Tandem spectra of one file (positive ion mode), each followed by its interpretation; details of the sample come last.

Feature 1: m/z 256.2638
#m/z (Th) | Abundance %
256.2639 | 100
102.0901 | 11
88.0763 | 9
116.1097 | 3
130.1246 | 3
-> The ion is C16H34NO+. This scan alone may not settle the call. Elutes at 499 s.

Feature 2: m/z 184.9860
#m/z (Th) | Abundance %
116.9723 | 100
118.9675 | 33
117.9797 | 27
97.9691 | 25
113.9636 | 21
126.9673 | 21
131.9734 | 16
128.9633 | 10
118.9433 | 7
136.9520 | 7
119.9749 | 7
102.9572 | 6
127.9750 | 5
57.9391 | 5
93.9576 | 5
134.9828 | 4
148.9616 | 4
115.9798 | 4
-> Likely inorganic or metal-containing ion. Elutes at 795 s.

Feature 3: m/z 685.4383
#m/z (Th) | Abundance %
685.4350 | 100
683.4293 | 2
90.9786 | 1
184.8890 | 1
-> Best ion formula, uncertain: C42H63NaO4P+. Another ion of the same compound would help confirm this. Elutes at 707 s.

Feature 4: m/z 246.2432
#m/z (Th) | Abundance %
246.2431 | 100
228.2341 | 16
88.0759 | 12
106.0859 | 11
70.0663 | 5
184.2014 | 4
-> The ion is C14H32NO2+. This scan alone may not settle the call. Elutes at 304 s.

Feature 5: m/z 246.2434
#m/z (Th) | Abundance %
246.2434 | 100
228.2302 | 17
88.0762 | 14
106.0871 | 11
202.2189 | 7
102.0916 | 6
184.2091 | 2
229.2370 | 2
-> The ion is C14H32NO2+. This scan alone may not settle the call. Elutes at 304 s.

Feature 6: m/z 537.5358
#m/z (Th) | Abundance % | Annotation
282.2796 | 100 | C18H36NO+
299.3062 | 27 | C18H39N2O+
283.2831 | 21 | 
281.2965 | 13 | C18H37N2+
300.3110 | 7 | 
537.5356 | 3 | precursor
-> Tentatively N-[2-(hexadecanoylamino)ethyl]hexadecanamide, CCCCCCCCCCCCCCCC(=O)NCCNC(=O)CCCCCCCCCCCCCCC or a related isomer (C34H68N2O2, [M+H]+). Class: Fatty Acyls. This scan alone may not settle the call. Elutes at 718 s.
Possible structures for C34H68N2O2 [M+H]+ (probability): N-[2-(hexadecanoylamino)ethyl]hexadecanamide, CCCCCCCCCCCCCCCC(=O)NCCNC(=O)CCCCCCCCCCCCCCC 0.68; 2-hexyl-N-[2-(2-hexyldecanoylamino)ethyl]decanamide, CCCCCCCCC(CCCCCC)C(=O)NCCNC(=O)C(CCCCCC)CCCCCCCC 0.04; other 0.28

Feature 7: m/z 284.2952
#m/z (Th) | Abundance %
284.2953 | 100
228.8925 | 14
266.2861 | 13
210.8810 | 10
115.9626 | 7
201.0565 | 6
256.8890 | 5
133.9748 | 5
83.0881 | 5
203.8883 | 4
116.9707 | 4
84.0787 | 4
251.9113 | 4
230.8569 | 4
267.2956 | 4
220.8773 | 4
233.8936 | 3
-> The ion is C18H38NO+. This scan alone may not settle the call. Elutes at 592 s.

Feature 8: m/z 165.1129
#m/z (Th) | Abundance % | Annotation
124.0869 | 100 | C6H10N3+
148.0876 | 50 | C8H10N3+
123.0901 | 34 | 
147.0925 | 27 | 
83.0598 | 25 | C4H7N2+
107.0604 | 23 | C6H7N2+
122.0834 | 13 | C7H10N2+•
149.0858 | 11 | 
163.0990 | 10 | 
109.0773 | 9 | 
121.0912 | 9 | 
106.0672 | 8 | 
135.0913 | 7 | 
133.0762 | 6 | 
163.1254 | 6 | 
108.0686 | 6 | 
110.0835 | 6 | 
125.0839 | 5 | 
95.0715 | 5 | 
-> Best ion formula, uncertain: C8H13N4+. Elutes at 789 s.

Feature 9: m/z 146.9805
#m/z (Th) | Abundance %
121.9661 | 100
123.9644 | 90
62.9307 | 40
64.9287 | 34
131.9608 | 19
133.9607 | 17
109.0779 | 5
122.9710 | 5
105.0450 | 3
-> Likely inorganic or metal-containing ion. Elutes at 788 s.

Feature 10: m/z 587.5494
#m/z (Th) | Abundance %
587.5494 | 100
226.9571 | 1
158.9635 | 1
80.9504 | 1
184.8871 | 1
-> Likely inorganic or metal-containing ion. Elutes at 785 s.

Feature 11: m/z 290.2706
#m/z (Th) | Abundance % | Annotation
242.2485 | 100 | C15H32NO+
290.2702 | 49 | precursor
243.2517 | 17 | 
88.0757 | 13 | C4H10NO+
242.2095 | 8 | 
118.0865 | 7 | C5H12NO2+
272.2567 | 7 | C16H34NO2+
-> Likely formula C16H35NO3 ([M+H]+, ion C16H36NO3+). Class: Organonitrogen compounds. Elutes at 350 s.
Possible structures for C16H35NO3 [M+H]+ (probability): N,N-bis(2-hydroxyethyl)dodecan-1-amine oxide, CCCCCCCCCCCC[N+]([O-])(CCO)CCO 0.46; other 0.54

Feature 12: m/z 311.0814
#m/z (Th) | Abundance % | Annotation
156.0771 | 100 | C6H10N3O2+
156.0121 | 41 | C6H6NO2S+
108.0447 | 37 | C6H6NO+
92.0503 | 21 | C6H6N+
311.0813 | 16 | precursor
154.0618 | 13 | C6H8N3O2+
245.1031 | 11 | C12H13N4O2+
173.0582 | 9 | 
155.0694 | 8 | C8H11O3+
157.0798 | 8 | 
218.0235 | 7 | C6H8N3O4S+
127.0505 | 4 | C5H7N2O2+
230.0802 | 4 | 
141.0529 | 4 | 
110.0615 | 3 | 
125.0594 | 3 | 
-> [M+H]+ of C12H14N4O4S, probably Sulfadimethoxine, COc1cc(NS(=O)(=O)c2ccc(N)cc2)nc(OC)n1. Class: Benzene and substituted derivatives. Elutes at 263 s.
Possible structures for C12H14N4O4S [M+H]+ (probability): Sulfadimethoxine, COc1cc(NS(=O)(=O)c2ccc(N)cc2)nc(OC)n1 0.79; sulphamoprine, COc1cc(OC)nc(NS(=O)(=O)c2ccc(N)cc2)n1 0.09; Sulfadoxine, COc1ncnc(NS(=O)(=O)c2ccc(N)cc2)c1OC 0.05; other 0.07

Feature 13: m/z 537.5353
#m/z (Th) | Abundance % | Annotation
282.2806 | 100 | C18H36NO+
299.3062 | 22 | C18H39N2O+
283.2836 | 17 | 
281.2953 | 12 | C18H37N2+
300.3078 | 5 | 
537.5324 | 3 | precursor
-> Tentatively N-[2-(hexadecanoylamino)ethyl]hexadecanamide, CCCCCCCCCCCCCCCC(=O)NCCNC(=O)CCCCCCCCCCCCCCC or a related isomer (C34H68N2O2, [M+H]+). Elutes at 719 s.
Possible structures for C34H68N2O2 [M+H]+ (probability): N-[2-(hexadecanoylamino)ethyl]hexadecanamide, CCCCCCCCCCCCCCCC(=O)NCCNC(=O)CCCCCCCCCCCCCCC 0.68; other 0.32

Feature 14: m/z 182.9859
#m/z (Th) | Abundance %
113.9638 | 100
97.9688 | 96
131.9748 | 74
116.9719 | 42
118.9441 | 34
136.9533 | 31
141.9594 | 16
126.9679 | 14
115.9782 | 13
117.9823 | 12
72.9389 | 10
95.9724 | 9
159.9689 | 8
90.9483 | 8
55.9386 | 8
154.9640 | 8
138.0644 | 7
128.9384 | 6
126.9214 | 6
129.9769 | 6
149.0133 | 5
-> Likely inorganic or metal-containing ion. Elutes at 804 s.

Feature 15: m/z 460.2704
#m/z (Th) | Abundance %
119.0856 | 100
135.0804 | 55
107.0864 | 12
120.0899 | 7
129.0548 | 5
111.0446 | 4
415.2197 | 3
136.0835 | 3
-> Small ions: 119.0856 C9H11+, 107.0864 C8H11+. No confident formula. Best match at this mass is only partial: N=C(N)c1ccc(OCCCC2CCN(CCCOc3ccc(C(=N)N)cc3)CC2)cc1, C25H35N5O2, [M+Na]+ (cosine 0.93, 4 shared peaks). Elutes at 378 s.

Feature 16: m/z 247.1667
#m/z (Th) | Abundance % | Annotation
124.0869 | 100 | C6H10N3+
148.0879 | 24 | C8H10N3+
125.0891 | 12 | 
165.1117 | 9 | 
107.0598 | 5 | C6H7N2+
-> Best ion formula, uncertain: C12H19N6+. Elutes at 788 s.

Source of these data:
Mass spectrometer: maXis
Method: maXis Impact, C18 RP-UHPLC, positive mode LC-MS/MS
Run type: blank
Data set: GFOP - Food - Plate4 fermented
